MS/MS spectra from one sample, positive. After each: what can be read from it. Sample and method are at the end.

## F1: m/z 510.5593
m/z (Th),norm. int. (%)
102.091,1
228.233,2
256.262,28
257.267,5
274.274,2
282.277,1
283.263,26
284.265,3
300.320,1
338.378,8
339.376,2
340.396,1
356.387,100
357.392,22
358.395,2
Composition C34H72NO+; not identified further. This scan alone may not settle the call. Observed at 10.7 min.

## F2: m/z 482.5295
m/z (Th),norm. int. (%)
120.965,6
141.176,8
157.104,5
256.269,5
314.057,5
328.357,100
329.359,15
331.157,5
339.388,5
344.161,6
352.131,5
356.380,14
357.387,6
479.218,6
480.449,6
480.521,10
Ranked ion formulas (unconfirmed): C32H68NO+ (25% of fragment height). Observed at 10.9 min.

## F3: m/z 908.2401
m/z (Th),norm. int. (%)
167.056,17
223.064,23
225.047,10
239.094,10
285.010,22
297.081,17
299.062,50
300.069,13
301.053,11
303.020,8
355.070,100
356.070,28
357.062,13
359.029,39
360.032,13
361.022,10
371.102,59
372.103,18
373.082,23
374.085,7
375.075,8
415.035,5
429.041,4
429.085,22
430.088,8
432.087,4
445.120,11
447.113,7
Reads as siloxane background ion. Confidence 0.95. Observed at 10.9 min.

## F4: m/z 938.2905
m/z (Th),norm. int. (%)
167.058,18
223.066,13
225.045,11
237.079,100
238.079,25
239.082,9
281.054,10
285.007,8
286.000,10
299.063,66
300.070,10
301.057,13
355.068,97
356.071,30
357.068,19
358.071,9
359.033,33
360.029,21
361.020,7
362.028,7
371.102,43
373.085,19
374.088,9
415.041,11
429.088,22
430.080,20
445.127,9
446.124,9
Reads as siloxane background ion. Confidence 0.95. Observed at 11.0 min.

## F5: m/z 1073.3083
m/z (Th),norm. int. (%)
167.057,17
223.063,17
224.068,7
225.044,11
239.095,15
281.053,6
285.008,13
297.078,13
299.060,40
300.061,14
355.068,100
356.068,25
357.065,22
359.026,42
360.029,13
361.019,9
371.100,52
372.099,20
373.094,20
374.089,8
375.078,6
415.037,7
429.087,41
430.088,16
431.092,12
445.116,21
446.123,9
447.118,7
Reads as siloxane background ion. Confidence 0.95. Observed at 11.1 min.

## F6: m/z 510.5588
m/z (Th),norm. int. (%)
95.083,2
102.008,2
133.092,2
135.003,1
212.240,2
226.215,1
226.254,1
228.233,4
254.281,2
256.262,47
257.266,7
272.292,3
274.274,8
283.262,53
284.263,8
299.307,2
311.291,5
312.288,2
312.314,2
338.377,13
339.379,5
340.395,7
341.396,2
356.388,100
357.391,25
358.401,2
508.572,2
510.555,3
Composition C34H72NO+; not identified further. This scan alone may not settle the call. Observed at 11.3 min.

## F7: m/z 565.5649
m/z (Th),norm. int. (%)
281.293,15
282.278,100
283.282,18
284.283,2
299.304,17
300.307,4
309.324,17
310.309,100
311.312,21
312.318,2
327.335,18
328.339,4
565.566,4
Ion formula probably C36H73N2O2+. The call may need more than this one scan. Confidence 0.83. Observed at 11.4 min.
Peaks:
565.566 = precursor
310.309 = C20H40NO+
282.278 = C18H36NO+
Candidates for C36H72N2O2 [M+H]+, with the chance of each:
N-[2-(hexadecanoylamino)ethyl]octadecanamide, CCCCCCCCCCCCCCCCCC(=O)NCCNC(=O)CCCCCCCCCCCCCCC (0.11)
CCCCCCCCCCCCCCCC(=O)NCCN(CC)C(=O)CCCCCCCCCCCCCCC (in silico) (0.05)
not listed (0.84)

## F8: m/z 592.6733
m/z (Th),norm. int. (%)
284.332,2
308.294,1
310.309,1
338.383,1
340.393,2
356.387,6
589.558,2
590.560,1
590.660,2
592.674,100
C41H86N+; most likely C41H86N as [M]+. No structure assigned. Observed at 11.7 min.

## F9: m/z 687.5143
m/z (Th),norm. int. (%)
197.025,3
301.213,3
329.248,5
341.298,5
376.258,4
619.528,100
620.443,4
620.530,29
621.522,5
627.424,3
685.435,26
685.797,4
Reads as inorganic or metal-containing ion. Confidence 0.80. Observed at 11.9 min.

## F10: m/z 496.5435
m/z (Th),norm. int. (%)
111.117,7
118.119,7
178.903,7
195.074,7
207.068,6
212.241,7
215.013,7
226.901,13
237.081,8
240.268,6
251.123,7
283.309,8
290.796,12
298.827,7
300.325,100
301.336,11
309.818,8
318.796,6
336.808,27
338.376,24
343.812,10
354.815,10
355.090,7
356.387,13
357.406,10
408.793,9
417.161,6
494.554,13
Ion formula probably C33H70NO+. Observed at 12.1 min.

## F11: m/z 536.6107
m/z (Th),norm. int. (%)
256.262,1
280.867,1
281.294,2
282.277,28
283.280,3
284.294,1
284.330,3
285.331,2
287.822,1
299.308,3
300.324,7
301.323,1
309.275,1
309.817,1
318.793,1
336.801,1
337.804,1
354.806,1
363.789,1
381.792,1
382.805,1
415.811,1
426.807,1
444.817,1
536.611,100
Ion formula probably C37H78N+. Observed at 12.1 min.

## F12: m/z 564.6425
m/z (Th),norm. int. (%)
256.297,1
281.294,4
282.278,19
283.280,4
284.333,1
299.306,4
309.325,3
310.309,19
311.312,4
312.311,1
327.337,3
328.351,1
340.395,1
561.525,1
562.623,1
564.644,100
Composition C39H82N+; not identified further. This scan alone may not settle the call. Observed at 12.1 min.

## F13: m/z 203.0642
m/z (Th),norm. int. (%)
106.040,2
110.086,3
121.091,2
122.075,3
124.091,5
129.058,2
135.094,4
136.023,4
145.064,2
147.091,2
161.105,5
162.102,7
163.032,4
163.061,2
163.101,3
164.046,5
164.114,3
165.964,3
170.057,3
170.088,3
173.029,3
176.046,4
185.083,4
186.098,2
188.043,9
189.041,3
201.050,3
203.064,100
Ion formula probably C11H11N2S+. The call may need more than this one scan. Observed at 12.2 min.

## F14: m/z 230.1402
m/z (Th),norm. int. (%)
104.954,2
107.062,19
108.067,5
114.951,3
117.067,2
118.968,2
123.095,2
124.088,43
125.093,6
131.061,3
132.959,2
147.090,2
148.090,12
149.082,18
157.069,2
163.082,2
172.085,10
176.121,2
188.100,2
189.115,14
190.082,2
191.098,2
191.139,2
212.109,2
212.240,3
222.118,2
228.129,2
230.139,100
Ion formula probably C12H16N5+. This scan alone may not settle the call. Observed at 12.3 min.

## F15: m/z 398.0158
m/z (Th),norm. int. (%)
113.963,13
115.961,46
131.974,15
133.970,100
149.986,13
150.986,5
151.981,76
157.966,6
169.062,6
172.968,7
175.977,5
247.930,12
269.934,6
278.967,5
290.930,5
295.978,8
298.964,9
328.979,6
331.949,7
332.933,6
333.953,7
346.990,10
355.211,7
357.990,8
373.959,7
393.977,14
Reads as inorganic or metal-containing ion. Confidence 0.80. Observed at 12.8 min.

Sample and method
MS platform: maXis
This injection: run type: blank; method: C18 reverse phase, ESI positive, maXis Q-TOF
Project: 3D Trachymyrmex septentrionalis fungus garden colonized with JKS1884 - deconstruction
